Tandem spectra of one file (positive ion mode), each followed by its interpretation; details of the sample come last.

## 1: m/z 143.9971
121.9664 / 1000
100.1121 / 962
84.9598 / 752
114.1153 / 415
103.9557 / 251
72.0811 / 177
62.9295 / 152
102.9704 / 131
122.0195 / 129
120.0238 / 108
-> Unassigned. RT = 4.2 min

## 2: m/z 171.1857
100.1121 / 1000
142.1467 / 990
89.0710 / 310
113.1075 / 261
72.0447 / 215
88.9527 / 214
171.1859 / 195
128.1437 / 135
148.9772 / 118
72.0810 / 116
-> Likely formula C10H22N2 ([M+H]+, ion C10H23N2+). Estimated probability 0.83. RT = 4.4 min.
Peaks: 72.0810 C4H10N+ loss of C6H13N; 100.1121 C6H14N+ loss of C4H9N; 113.1075 C6H13N2+ loss of C4H10; 128.1437 C8H18N+ loss of C2H5N; 171.1859 precursor

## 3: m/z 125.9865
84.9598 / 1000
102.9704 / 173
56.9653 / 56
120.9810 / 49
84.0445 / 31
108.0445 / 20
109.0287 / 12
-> Reads as calcium adduct ion (CaC3H4NO2+). Estimated probability 0.65. RT = 3.9 min

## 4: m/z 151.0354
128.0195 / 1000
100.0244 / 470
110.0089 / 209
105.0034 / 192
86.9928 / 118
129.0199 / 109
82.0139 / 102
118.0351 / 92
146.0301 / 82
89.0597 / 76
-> Reads as magnesium adduct ion (MgC5H7N2O2+). Estimated probability 0.79. RT = 4.7 min

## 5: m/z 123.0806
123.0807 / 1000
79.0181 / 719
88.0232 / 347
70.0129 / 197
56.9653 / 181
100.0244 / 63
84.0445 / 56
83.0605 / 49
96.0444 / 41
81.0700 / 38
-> Likely formula C8H10O ([M+H]+, ion C8H11O+). RT = 4.3 min

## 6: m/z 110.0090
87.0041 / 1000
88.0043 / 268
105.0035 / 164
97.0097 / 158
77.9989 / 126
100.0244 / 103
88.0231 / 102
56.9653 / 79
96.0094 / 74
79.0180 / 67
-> Reads as magnesium adduct ion (MgC3H4NO2+). Estimated probability 0.94. RT = 4.6 min

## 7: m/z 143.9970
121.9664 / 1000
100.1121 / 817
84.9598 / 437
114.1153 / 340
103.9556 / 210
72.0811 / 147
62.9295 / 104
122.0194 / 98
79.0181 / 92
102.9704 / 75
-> Fragments with one fitting formula: 79.0181 C5H3O+. RT = 4.6 min

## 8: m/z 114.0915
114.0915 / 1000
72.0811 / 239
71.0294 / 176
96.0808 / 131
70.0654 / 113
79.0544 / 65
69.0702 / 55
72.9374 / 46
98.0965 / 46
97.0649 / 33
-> Likely formula C6H11NO ([M+H]+, ion C6H12NO+). Estimated probability 0.86. RT = 4.2 min.
Peaks: 69.0702 C5H9+ loss of CH3NO; 70.0654 C4H8N+ loss of C2H4O; 72.0811 C4H10N+ loss of C2H2O; 79.0544 C6H7+ loss of H2O + NH3; 96.0808 C6H10N+ loss of H2O; 97.0649 C6H9O+ loss of NH3; 114.0915 precursor
Ranked candidates for C6H11NO [M+H]+: 3-iminohexan-2-one, CCCC(=N)C(C)=O 0.08; 2-Acetylpyrrolidine, CC(=O)C1CCCN1 0.05; 5-iminohexan-2-one, CC(=N)CCC(C)=O 0.03; none of these 0.84

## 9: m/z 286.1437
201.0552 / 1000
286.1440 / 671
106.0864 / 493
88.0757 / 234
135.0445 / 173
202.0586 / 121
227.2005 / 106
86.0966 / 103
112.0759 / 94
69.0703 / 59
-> Likely Piperine, O=C(C=CC=Cc1ccc2c(c1)OCO2)N1CCCCC1 (C17H19NO3, [M+H]+). Class: Benzodioxoles. Estimated probability 0.75. RT = 4.8 min.
Peaks: 69.0703 C5H9+; 86.0966 C5H12N+; 88.0757 C4H10NO+ loss of C13H10O2; 106.0864 C4H12NO2+ loss of C13H8O; 112.0759 C6H10NO+ loss of C11H10O2; 135.0445 C8H7O2+ loss of C9H13NO; 201.0552 C12H9O3+ loss of C5H11N; 286.1440 precursor
Ranked candidates for C17H19NO3 [M+H]+: Piperine, O=C(C=CC=Cc1ccc2c(c1)OCO2)N1CCCCC1 0.75; none of these 0.25

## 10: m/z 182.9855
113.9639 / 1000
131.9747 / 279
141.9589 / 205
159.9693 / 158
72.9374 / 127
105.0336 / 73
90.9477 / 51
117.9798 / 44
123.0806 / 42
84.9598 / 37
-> Reads as inorganic or metal-containing ion. Estimated probability 0.80. RT = 4.8 min

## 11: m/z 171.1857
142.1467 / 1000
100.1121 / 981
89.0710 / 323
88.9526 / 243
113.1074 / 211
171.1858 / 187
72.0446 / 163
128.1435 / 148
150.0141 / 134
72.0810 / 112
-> Likely formula C10H22N2 ([M+H]+, ion C10H23N2+). Estimated probability 0.87. RT = 4.2 min.
Peaks: 72.0810 C4H10N+ loss of C6H13N; 100.1121 C6H14N+ loss of C4H9N; 113.1074 C6H13N2+ loss of C4H10; 128.1435 C8H18N+ loss of C2H5N; 171.1858 precursor
Ranked candidates for C10H22N2 [M+H]+: N,N,N',N'-tetraethylethene-1,2-diamine, CCN(C=CN(CC)CC)CC 0.15; none of these 0.85

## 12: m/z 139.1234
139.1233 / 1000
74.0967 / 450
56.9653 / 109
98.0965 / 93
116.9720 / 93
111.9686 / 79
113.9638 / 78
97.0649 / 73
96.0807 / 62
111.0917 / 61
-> Ion formula probably C8H15N2+. The call may need more than this one scan. Estimated probability 0.73. RT = 4.4 min.
Peaks: 74.0967 C4H12N+ loss of C4H3N; 96.0807 C6H10N+ loss of C2H5N; 98.0965 C6H12N+ loss of C2H3N; 111.0917 C6H11N2+ loss of C2H4; 139.1233 precursor

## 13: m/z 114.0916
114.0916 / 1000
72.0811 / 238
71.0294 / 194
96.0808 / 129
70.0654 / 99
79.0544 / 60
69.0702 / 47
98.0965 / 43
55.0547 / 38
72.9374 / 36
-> Likely formula C6H11NO ([M+H]+, ion C6H12NO+). Estimated probability 0.85. RT = 4.7 min.
Peaks: 55.0547 C4H7+ loss of C2H5NO; 69.0702 C5H9+ loss of CH3NO; 70.0654 C4H8N+ loss of C2H4O; 72.0811 C4H10N+ loss of C2H2O; 79.0544 C6H7+ loss of H2O + NH3; 96.0808 C6H10N+ loss of H2O; 114.0916 precursor
Ranked candidates for C6H11NO [M+H]+: 3-iminohexan-2-one, CCCC(=N)C(C)=O 0.08; 2-Acetylpyrrolidine, CC(=O)C1CCCN1 0.05; 5-iminohexan-2-one, CC(=N)CCC(C)=O 0.03; none of these 0.84

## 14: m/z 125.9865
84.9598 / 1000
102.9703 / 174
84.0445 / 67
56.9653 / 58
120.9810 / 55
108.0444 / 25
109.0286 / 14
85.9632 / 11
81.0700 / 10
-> Reads as calcium adduct ion (CaC3H4NO2+). Estimated probability 0.65. RT = 4.7 min

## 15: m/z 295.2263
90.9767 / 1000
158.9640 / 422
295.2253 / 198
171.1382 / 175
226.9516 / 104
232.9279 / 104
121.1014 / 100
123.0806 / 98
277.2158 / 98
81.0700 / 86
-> Likely formula C18H30O3 ([M+H]+, ion C18H31O3+). Much of the strong signal is not assigned to this ion. RT = 4.3 min

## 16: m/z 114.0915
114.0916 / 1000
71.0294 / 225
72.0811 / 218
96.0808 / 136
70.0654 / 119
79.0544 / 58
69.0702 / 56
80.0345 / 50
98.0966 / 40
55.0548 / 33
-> Likely formula C6H11NO ([M+H]+, ion C6H12NO+). Estimated probability 0.73. RT = 5.1 min.
Peaks: 55.0548 C4H7+ loss of C2H5NO; 69.0702 C5H9+ loss of CH3NO; 70.0654 C4H8N+ loss of C2H4O; 72.0811 C4H10N+ loss of C2H2O; 79.0544 C6H7+ loss of H2O + NH3; 96.0808 C6H10N+ loss of H2O; 114.0916 precursor

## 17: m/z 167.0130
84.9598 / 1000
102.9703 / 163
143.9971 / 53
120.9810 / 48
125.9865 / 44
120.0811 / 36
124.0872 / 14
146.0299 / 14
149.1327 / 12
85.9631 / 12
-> Reads as inorganic or metal-containing ion. Estimated probability 0.80. RT = 4.0 min

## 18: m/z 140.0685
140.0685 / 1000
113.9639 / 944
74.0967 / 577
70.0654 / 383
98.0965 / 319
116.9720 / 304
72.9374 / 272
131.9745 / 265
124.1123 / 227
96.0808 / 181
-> Fragments with one fitting formula: 70.0654 C4H8N+. Often a marker: 70.0654 (proline immonium); isomers are possible. RT = 5.1 min

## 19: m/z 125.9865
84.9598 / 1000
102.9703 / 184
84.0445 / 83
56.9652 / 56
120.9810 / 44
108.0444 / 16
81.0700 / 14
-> Reads as calcium adduct ion (CaC3H4NO2+). Estimated probability 0.65. RT = 4.9 min

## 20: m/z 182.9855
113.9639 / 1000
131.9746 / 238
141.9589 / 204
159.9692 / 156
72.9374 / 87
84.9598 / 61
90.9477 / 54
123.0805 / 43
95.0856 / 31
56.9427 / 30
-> Reads as inorganic or metal-containing ion. Estimated probability 0.80. RT = 4.0 min

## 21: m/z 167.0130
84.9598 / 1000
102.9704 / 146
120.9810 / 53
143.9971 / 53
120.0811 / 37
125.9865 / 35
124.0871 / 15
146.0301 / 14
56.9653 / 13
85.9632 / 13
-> Reads as inorganic or metal-containing ion. Estimated probability 0.80. RT = 4.3 min

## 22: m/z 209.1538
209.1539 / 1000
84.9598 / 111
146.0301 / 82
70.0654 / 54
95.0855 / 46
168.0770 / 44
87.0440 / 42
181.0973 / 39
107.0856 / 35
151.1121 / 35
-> Fragments with one fitting formula: 151.1121 C10H15O+, 107.0856 C8H11+, 95.0855 C7H11+, 87.0440 C4H7O2+. RT = 5.0 min

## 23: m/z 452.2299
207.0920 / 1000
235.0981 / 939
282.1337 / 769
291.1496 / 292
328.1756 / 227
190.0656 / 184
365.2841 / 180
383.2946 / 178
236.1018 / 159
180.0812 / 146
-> Likely Valeryl-4-hydroxyvalsartan, CC(O)CCC(=O)N(Cc1ccc(-c2ccccc2-c2nn[nH]n2)cc1)C(C(=O)O)C(C)C (C24H29N5O4, [M+H]+). Class: Carboxylic acids and derivatives. Estimated probability 0.79. RT = 3.9 min.
Peaks: 180.0812 C13H10N+; 190.0656 C14H8N+; 207.0920 C14H11N2+; 235.0981 C14H11N4+; 291.1496 C19H19N2O+ loss of C5H11N3O3
Ranked candidates for C24H29N5O4 [M+H]+: Valeryl-4-hydroxyvalsartan, CC(O)CCC(=O)N(Cc1ccc(-c2ccccc2-c2nn[nH]n2)cc1)C(C(=O)O)C(C)C 0.79; none of these 0.21

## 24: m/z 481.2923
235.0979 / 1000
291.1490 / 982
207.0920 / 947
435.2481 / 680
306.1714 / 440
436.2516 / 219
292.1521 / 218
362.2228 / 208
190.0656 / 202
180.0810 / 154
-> Likely formula C26H33N5O3 ([M+NH4]+, ion C26H37N6O3+). Estimated probability 0.89. RT = 4.7 min.
Peaks: 180.0810 C13H10N+; 190.0656 C14H8N+; 207.0920 C14H11N2+; 235.0979 C14H11N4+; 291.1490 C19H19N2O+ loss of C7H18N4O2; 306.1714 C18H20N5+ loss of C8H17NO3; 362.2228 C23H28N3O+ loss of C3H9N3O2
Ranked candidates for C26H33N5O3 [M+NH4]+: CCCCC(=O)N(Cc1ccc(-c2ccccc2-c2nn[nH]n2)cc1)C(C(=O)OCC)C(C)C 0.48; CCCCC(=O)N(Cc1ccc(-c2ccccc2-c2nn[nH]n2)cc1)C(CCC)C(=O)OCC 0.03; none of these 0.49

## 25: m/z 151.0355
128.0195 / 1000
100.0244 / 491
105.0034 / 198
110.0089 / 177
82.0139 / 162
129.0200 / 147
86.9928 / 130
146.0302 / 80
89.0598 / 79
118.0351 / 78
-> Reads as magnesium adduct ion (MgC5H7N2O2+). Estimated probability 0.79. RT = 4.3 min

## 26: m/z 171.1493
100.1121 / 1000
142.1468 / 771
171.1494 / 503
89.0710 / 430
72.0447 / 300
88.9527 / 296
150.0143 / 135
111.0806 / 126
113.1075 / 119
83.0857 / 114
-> Likely formula C9H18N2O ([M+H]+, ion C9H19N2O+). Estimated probability 0.82. RT = 4.7 min.
Peaks: 72.0447 C3H6NO+ loss of C6H13N; 83.0857 C6H11+ loss of C3H8N2O; 89.0710 C3H9N2O+ loss of C6H10; 100.1121 C6H14N+ loss of C3H5NO; 111.0806 C7H11O+ loss of C2H8N2; 113.1075 C6H13N2+ loss of C3H6O; 171.1494 precursor

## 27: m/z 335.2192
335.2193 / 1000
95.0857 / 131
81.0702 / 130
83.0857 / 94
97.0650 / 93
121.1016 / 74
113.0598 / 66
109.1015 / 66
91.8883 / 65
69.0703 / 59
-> Likely formula C18H32O4 ([M+Na]+, ion C18H32NaO4+). This scan alone may not settle the call. Estimated probability 0.85. RT = 5.0 min.
Peaks: 69.0703 C5H9+; 81.0702 C6H9+; 83.0857 C6H11+; 95.0857 C7H11+; 97.0650 C6H9O+; 109.1015 C8H13+; 113.0598 C6H9O2+; 121.1016 C9H13+; 335.2193 precursor

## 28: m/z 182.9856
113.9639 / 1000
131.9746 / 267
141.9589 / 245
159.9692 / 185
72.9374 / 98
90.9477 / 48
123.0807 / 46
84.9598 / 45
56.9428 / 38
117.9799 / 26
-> Reads as inorganic or metal-containing ion. Estimated probability 0.80. RT = 4.4 min

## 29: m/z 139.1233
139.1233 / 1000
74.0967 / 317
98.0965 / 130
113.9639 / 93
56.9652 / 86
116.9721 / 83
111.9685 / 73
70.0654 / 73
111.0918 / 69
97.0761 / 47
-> Ion formula probably C8H15N2+. The call may need more than this one scan. Estimated probability 0.73. RT = 4.2 min.
Peaks: 70.0654 C4H8N+ loss of C4H7N; 74.0967 C4H12N+ loss of C4H3N; 97.0761 C5H9N2+ loss of C3H6; 98.0965 C6H12N+ loss of C2H3N; 111.0918 C6H11N2+ loss of C2H4; 139.1233 precursor

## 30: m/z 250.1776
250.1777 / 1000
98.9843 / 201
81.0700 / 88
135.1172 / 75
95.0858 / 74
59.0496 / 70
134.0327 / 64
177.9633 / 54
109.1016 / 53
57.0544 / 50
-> Ion formula C13H25NNaO2+; adduct and structure open. Another ion of the same compound would help confirm this. RT = 4.6 min

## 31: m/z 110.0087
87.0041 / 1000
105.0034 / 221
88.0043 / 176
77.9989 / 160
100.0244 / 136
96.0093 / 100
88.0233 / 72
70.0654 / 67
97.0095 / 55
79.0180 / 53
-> Reads as magnesium adduct ion (MgC3H4NO2+). Estimated probability 0.94. RT = 4.0 min

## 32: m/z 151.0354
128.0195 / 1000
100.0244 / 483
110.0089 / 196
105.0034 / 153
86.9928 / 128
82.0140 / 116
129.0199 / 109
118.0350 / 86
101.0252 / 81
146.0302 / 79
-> Reads as magnesium adduct ion (MgC5H7N2O2+). Estimated probability 0.79. RT = 4.2 min

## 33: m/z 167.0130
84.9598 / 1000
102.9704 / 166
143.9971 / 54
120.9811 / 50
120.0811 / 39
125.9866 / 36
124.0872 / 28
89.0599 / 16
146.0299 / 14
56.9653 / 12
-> Reads as inorganic or metal-containing ion. Estimated probability 0.80. RT = 4.8 min

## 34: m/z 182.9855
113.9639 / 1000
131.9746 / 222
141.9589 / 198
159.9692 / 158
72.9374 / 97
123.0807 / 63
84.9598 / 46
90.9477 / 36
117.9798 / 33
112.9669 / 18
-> Reads as inorganic or metal-containing ion. Estimated probability 0.80. RT = 4.6 min
